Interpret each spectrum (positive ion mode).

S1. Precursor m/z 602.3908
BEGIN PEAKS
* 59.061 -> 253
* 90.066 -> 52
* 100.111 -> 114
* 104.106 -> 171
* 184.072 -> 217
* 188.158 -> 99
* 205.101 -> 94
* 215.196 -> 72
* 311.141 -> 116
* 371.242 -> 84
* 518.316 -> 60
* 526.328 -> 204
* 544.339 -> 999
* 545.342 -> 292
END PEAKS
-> By mass alone: 104.106 C5H14NO+, 100.111 C6H14N+, 59.061 C2H7N2+. It comes off at 5.1 min.

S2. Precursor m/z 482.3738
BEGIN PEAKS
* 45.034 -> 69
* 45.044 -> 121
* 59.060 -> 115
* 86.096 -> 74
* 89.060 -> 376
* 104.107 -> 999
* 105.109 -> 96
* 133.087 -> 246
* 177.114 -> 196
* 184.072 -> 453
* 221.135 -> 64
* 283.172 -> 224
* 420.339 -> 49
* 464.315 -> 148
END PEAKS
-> By mass alone: 104.107 C5H14NO+, 89.060 C4H9O2+, 86.096 C5H12N+, 59.060 C2H7N2+, 45.034 C2H5O+. It comes off at 5.1 min.

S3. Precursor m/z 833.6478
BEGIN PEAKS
* 59.072 -> 24
* 86.095 -> 30
* 184.074 -> 638
* 228.082 -> 44
* 520.342 -> 30
* 618.474 -> 65
* 650.588 -> 58
* 674.498 -> 31
* 758.572 -> 30
* 758.623 -> 50
* 759.634 -> 32
* 774.573 -> 82 C44H82NNaO6P+ (loss of C3H9N)
* 775.577 -> 54 C43H81N2NaO6P+ (loss of C4H10)
* 833.648 -> 999 precursor
END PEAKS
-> Tentative composition C47H91N2NaO6P+. A better scan would help confirm this. It comes off at 5.3 min.

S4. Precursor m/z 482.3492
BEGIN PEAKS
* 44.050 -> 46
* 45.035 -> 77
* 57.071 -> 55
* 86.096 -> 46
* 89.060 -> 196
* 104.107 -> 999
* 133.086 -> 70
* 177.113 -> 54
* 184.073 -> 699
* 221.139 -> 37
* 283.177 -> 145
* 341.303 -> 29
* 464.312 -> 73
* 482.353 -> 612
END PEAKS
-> By mass alone: 104.107 C5H14NO+, 89.060 C4H9O2+, 57.071 C4H9+, 45.035 C2H5O+. It comes off at 5.3 min.

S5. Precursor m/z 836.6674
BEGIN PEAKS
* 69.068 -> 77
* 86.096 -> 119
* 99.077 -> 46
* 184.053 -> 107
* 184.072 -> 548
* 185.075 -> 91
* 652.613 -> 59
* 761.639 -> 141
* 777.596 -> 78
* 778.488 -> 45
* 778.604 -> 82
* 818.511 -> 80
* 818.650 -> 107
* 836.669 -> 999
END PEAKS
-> Mass differences fit C3H9N to 777.596. By mass alone: 86.096 C5H12N+. It comes off at 5.4 min.

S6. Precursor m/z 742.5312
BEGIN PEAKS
* 40.960 -> 9
* 86.096 -> 27 C5H12N+
* 149.054 -> 5
* 162.957 -> 65
* 164.952 -> 16
* 184.073 -> 71
* 421.052 -> 17
* 559.466 -> 53
* 682.457 -> 93
* 683.457 -> 347 C36H69NaO8P+ (loss of C3H9N)
* 683.657 -> 8
* 684.458 -> 57
* 684.674 -> 13
* 742.531 -> 999 precursor
END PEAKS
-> Ion C39H78NNaO8P+, likely [M+Na]+ of C39H78NO8P; structure open. Class: Glycerophospholipids. It comes off at 5.5 min.

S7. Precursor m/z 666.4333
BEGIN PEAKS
* 101.059 -> 91 C5H9O2+
* 184.073 -> 999 C5H15NO4P+
* 185.078 -> 330
* 191.134 -> 47
* 291.237 -> 72
* 455.266 -> 92
* 532.170 -> 41
* 542.483 -> 213
* 609.591 -> 18
* 623.336 -> 49
* 632.237 -> 269
* 632.314 -> 22
* 666.429 -> 806 precursor
END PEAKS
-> Ion C33H65NO10P+, likely [M+H]+ of C33H64NO10P; structure open. Class: Glycerophospholipids. It comes off at 5.5 min.

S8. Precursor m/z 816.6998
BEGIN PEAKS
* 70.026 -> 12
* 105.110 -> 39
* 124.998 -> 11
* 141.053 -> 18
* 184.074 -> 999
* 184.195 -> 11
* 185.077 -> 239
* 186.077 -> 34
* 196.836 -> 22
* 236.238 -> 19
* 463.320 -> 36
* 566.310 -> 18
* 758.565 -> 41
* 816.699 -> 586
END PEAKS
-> Likely the lipid SM 42:1;O2 (C47H95N2O6P, [M+H]+). What was isolated is the M+1 isotope of that ion. It comes off at 5.7 min.

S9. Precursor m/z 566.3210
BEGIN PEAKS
* 86.097 -> 396 C5H12N+
* 95.084 -> 86
* 104.107 -> 112 C5H14NO+
* 183.973 -> 65
* 184.073 -> 179
* 269.227 -> 86 C20H29+
* 309.197 -> 93
* 309.326 -> 70
* 327.341 -> 97
* 383.256 -> 96
* 507.247 -> 999 C25H41NaO7P+ (loss of C3H9N)
* 522.360 -> 89
* 548.310 -> 81 C28H48NNaO6P+ (loss of H2O)
* 566.323 -> 729 precursor
END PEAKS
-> A weak lead: LPC 20:4, C28H50NO7P, [M+Na]+. It comes off at 5.7 min.

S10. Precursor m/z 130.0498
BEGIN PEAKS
* 41.039 -> 952 C3H5+ (loss of C2H3NO3)
* 41.064 -> 27
* 45.033 -> 62 C2H5O+ (loss of C3H3NO2)
* 55.053 -> 60 C4H7+ (loss of CHNO3)
* 56.049 -> 147 C3H6N+ (loss of C2H2O3)
* 57.070 -> 772
* 59.072 -> 58
* 59.080 -> 18
* 74.096 -> 68
* 84.044 -> 999 C4H6NO+ (loss of CH2O2)
* 85.051 -> 102
* 113.099 -> 10
END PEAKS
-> Ion C5H8NO3+, likely [M+H]+ of C5H7NO3; structure open. Class: Carboxylic acids and derivatives. It comes off at 6.2 min.
Chance of each structure: Pyroglutamic acid, O=C1CCC(C(=O)O)N1 as [M+H]+: 0.22; glutamic acid, NC(CCC(=O)O)C(=O)O as [M+H-H2O]+: 0.07; something else: 0.71

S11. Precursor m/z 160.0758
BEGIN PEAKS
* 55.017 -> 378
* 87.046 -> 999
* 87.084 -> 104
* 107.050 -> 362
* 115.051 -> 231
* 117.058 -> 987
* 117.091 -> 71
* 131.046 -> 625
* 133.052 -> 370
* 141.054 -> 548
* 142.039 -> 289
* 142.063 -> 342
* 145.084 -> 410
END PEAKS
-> Ion C10H10NO+, likely [M+H]+ of C10H9NO; structure open. Some main peaks are unassigned, so the spectrum may be mixed. It comes off at 6.2 min.

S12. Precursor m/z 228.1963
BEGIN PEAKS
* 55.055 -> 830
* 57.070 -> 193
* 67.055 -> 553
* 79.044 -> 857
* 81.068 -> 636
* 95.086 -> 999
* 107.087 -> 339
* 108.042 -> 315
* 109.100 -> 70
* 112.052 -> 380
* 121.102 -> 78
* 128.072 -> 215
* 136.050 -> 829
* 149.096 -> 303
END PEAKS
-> Ion formula C13H26NO2+; adduct and structure open. It comes off at 6.4 min.

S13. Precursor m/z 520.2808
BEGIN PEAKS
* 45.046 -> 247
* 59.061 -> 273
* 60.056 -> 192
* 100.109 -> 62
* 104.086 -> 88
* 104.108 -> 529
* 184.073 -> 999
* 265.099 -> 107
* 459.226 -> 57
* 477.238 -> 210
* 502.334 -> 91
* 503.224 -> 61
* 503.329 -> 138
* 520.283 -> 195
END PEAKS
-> By mass alone: 104.108 C5H14NO+, 59.061 C2H7N2+. Ranked ion formulas (unconfirmed): C30H38N3O5+, score 0.11. It comes off at 6.5 min.

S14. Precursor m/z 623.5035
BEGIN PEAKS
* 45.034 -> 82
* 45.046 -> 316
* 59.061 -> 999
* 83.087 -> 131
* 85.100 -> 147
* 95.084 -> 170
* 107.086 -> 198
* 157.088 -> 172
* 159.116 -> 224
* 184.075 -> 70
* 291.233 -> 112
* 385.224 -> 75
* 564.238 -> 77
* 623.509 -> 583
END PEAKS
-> By mass alone: 159.116 C12H15+, 107.086 C8H11+, 85.100 C6H13+, 59.061 C2H7N2+, 45.034 C2H5O+. It comes off at 6.9 min.

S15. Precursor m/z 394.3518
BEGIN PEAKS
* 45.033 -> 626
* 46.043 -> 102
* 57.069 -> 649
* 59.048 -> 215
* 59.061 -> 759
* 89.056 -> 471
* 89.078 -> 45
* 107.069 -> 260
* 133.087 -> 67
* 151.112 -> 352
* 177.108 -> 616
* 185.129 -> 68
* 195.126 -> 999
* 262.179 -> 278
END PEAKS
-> Tentative composition C21H48NO5+. It comes off at 7.0 min.

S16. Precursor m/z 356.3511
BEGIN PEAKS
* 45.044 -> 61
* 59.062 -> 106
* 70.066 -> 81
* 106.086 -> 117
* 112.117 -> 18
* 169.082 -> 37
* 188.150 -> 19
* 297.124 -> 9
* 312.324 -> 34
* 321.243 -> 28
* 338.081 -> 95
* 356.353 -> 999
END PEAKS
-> By mass alone: 106.086 C4H12NO2+, 70.066 C4H8N+. It comes off at 7.1 min.

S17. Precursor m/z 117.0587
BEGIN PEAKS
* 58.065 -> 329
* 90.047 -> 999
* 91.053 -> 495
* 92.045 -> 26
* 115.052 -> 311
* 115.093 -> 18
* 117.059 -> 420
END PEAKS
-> Mass differences fit HCN to 90.047. By mass alone: 58.065 C3H8N+. It comes off at 8.3 min.

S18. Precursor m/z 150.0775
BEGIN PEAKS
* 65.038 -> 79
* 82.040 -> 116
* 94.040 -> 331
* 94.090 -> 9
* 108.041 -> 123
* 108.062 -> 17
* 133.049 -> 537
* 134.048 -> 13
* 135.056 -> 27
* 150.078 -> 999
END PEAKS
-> Ion formula C6H8N5+; adduct and structure open. A better scan would help confirm this. It comes off at 8.9 min.

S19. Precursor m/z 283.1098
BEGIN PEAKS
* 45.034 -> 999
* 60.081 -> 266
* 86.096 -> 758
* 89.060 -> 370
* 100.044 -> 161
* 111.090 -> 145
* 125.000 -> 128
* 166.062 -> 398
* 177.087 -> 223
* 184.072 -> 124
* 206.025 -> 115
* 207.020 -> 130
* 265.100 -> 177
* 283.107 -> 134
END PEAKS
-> Mass differences fit H2O to 265.100. By mass alone: 89.060 C4H9O2+, 86.096 C5H12N+, 60.081 C3H10N+, 45.034 C2H5O+. It comes off at 12.2 min.

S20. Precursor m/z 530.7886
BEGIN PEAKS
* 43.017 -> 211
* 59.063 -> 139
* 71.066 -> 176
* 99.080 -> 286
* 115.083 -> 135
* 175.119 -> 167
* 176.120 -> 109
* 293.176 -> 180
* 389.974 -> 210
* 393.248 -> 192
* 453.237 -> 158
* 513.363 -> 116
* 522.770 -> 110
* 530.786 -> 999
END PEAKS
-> By mass alone: 43.017 C2H3O+. It comes off at 13.3 min.

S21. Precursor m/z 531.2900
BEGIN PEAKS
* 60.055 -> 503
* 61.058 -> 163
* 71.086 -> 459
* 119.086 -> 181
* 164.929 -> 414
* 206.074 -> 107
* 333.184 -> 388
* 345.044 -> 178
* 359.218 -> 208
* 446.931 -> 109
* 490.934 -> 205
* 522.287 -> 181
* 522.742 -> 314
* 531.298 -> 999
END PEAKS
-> By mass alone: 119.086 C9H11+, 71.086 C5H11+. It comes off at 13.4 min.

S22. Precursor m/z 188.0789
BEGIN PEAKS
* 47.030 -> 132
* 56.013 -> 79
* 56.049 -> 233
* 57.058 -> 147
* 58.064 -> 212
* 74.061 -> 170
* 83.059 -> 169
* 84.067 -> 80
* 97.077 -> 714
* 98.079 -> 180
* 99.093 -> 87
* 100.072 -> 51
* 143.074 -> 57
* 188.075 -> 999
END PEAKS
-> By mass alone: 97.077 C5H9N2+, 58.064 C3H8N+, 56.049 C3H6N+, 56.013 C2H2NO+. It comes off at 14.0 min.

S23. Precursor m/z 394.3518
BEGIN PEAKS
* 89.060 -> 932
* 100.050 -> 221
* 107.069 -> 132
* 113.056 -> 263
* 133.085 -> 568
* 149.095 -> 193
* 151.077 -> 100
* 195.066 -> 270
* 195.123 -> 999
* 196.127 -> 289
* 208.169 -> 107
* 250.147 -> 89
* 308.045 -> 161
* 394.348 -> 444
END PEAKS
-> By mass alone: 89.060 C4H9O2+. It comes off at 20.6 min.

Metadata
Sample origin: Homo sapiens
Instrument: 6545 Q-TOF LC/MS
Dose: 2 uL injection
Data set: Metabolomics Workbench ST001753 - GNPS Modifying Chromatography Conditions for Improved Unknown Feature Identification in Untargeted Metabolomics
Tags: GNPS
